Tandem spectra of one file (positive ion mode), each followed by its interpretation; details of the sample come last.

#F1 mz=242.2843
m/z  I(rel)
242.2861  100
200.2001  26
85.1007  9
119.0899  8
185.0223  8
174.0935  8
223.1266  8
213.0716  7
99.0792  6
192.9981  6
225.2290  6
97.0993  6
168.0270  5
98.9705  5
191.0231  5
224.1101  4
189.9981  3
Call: Tentative composition C16H36N+. RT 547 s.

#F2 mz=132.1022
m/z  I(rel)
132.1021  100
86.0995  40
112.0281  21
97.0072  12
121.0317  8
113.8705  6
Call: Composition C6H14NO2+; not identified further. RT 550 s.

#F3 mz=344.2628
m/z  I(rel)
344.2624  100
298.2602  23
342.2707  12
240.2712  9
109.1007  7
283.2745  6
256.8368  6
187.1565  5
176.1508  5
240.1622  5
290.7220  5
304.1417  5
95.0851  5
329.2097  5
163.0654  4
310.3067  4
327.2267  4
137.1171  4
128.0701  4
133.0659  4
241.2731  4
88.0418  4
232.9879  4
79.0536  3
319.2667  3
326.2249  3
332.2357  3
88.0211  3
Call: Fragments with one fitting formula: 109.1007 C8H13+, 95.0851 C7H11+, 79.0536 C6H7+. RT 556 s.

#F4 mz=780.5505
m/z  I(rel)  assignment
184.0742  100
780.5515  24  C42H80NNaO8P+ (precursor)
146.9825  11  C2H5NaO4P+
721.4815  6  C39H71NaO8P+ loss of C3H9N
185.0773  6
723.4886  6
86.0949  4
597.4901  4
598.4854  3
Call: Tentative composition C42H80NNaO8P+. Likely class: Glycerophospholipids. Estimated probability 0.62. RT 558 s.

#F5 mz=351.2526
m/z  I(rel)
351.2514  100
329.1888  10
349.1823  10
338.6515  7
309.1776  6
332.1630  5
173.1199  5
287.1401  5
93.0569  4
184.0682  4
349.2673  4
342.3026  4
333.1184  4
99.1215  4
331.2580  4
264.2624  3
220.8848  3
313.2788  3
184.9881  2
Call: Composition C19H36NaO4+; not identified further. This ion alone may not settle the call. RT 559 s.

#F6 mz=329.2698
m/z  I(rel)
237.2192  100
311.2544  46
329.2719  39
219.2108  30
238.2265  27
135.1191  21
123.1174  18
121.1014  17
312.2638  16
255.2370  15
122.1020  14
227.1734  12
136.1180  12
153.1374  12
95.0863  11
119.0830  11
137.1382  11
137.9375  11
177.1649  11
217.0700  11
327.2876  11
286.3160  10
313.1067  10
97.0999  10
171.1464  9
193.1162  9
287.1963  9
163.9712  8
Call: Composition C19H37O4+; not identified further. RT 560 s.

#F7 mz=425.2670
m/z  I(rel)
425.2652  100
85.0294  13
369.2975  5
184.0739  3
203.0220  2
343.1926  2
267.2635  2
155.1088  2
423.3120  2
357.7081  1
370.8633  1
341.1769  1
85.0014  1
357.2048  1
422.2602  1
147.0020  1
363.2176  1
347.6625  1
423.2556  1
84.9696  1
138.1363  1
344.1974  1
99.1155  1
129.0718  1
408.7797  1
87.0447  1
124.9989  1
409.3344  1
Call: Tentative composition C25H38NaO4+. This ion alone may not settle the call. RT 570 s.

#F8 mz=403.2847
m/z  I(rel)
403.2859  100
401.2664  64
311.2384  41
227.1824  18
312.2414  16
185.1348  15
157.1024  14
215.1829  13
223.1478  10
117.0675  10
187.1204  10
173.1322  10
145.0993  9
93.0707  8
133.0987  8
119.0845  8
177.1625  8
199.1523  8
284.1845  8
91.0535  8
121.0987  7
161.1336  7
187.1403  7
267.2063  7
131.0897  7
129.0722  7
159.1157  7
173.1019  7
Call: Tentative composition C25H39O4+. RT 570 s.

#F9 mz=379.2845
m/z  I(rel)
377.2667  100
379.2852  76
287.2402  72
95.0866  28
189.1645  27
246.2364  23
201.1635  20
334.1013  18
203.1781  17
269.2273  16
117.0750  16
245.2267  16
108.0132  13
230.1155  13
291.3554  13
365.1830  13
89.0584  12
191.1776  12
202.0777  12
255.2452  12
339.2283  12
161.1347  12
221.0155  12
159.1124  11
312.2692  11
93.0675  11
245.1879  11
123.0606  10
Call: Tentative composition C23H39O4+. This scan alone may not settle the call. RT 570 s.

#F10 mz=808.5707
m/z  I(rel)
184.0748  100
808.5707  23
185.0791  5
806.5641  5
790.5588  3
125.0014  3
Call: Tentatively CCCCCCCCCCCCCCCC(=O)OCC(COP(=O)([O-])OCC[N+](C)(C)C)OC(=O)CCCCCCCC1OOC(CCCCCCCC)O1 or a related isomer (C42H82NO11P, [M+H]+). Likely class: Glycerophospholipids. Estimated probability 0.52. RT 575 s.

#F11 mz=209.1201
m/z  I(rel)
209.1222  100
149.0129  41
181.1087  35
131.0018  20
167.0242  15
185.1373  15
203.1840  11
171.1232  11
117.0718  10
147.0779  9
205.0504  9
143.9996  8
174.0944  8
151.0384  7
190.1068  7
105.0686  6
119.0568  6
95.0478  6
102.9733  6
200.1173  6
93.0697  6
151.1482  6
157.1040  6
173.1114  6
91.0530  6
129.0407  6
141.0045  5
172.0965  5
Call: Unassigned. RT 576 s.

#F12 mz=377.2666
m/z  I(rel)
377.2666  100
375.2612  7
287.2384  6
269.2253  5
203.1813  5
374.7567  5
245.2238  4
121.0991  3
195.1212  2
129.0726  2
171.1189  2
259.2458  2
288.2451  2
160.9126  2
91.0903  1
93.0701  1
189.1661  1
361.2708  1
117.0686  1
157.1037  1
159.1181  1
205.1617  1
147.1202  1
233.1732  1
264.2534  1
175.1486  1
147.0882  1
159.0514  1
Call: Tentative composition C21H38NaO4+. This ion alone may not settle the call. RT 578 s.

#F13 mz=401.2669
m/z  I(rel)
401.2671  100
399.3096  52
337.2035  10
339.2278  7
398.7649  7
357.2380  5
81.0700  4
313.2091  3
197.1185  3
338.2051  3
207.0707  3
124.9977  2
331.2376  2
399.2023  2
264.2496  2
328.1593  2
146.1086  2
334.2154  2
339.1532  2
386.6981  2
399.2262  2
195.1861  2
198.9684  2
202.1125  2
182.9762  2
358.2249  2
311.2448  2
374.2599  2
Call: Composition C23H38NaO4+; not identified further. This ion alone may not settle the call. RT 579 s.

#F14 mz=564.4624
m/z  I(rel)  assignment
564.4619  100  C34H62NO5+ (precursor)
270.2797  36  C17H36NO+
321.2076  7  C19H29O4+
271.2811  4
184.0763  3  C12H10NO+
247.1281  3
546.4510  3  C34H60NO4+ loss of H2O
265.1412  2
282.2710  2
408.7968  2
85.0299  2
308.0967  2
358.7608  2
518.3486  2
152.0787  2
175.1151  2
209.0805  2  C11H13O4+
222.1167  2
257.0282  1
408.7693  1
398.7644  1
161.0987  1
339.2223  1
562.8160  1
211.9373  1
319.2070  1
337.2763  1
478.3517  1
Call: Tentative composition C34H62NO5+. Estimated probability 0.55. RT 585 s.

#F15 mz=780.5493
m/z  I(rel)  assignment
184.0736  100
780.5527  22  C42H80NNaO8P+ (precursor)
146.9814  10  C2H5NaO4P+
597.4830  7
599.4998  6
723.4875  6
721.4775  5  C39H71NaO8P+ loss of C3H9N
185.0767  5
Call: Tentative composition C42H80NNaO8P+. Likely class: Glycerophospholipids. Estimated probability 0.62. RT 585 s.

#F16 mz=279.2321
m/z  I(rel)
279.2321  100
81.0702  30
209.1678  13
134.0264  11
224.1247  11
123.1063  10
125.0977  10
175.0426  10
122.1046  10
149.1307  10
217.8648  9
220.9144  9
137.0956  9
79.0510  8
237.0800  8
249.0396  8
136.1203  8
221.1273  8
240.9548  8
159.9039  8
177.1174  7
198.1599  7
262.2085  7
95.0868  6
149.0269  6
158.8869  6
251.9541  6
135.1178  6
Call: Tentative composition C18H31O2+. RT 586 s.

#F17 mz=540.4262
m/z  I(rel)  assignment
540.4235  100  C31H58NO6+ (precursor)
270.2800  71  C17H36NO+
197.0847  14  C13H11NO+•
169.0914  13
271.2793  9
473.1941  7
509.6200  6
297.1708  6  C16H25O5+
457.0022  6
375.2036  5
151.0788  5
369.7405  5
519.3229  5
385.1298  5
401.2043  5
462.2576  5
303.2664  4  C21H35O+
483.7452  4
181.0840  4
405.6516  4
487.5244  4
184.0770  4  C12H10NO+
241.0652  4
345.2187  4
148.0740  4
199.9651  4
203.1235  4
340.2880  4
Call: Tentative composition C31H58NO6+. Estimated probability 0.61. RT 591 s.

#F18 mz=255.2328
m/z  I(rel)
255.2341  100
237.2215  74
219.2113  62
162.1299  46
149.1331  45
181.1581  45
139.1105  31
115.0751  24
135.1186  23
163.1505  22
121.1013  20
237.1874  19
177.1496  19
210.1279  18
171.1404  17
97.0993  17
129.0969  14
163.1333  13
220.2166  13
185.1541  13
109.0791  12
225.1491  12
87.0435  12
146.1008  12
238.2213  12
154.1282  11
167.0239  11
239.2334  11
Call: Composition C16H31O2+; not identified further. RT 597 s.

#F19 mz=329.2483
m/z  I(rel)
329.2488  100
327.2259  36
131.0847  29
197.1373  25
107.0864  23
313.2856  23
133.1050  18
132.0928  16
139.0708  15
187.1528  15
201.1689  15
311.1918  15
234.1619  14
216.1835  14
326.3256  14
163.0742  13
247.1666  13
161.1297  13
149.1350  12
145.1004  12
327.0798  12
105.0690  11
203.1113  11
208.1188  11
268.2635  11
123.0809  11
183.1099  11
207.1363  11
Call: Tentative composition C22H33O2+. Much of the strong signal is not assigned to this ion. RT 601 s.

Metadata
Organism: Mus musculus
Instrument: Bruker impact HD (Q-TOF)
Preparation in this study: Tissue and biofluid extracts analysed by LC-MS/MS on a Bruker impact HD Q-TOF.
Material: fetal liver
Treatment: poly(I:C) (maternal immune stimulation)
Time: embryonic day 17.5
Project: Maternal and fetal metabolites during MIA (mouse) E17.5
Repository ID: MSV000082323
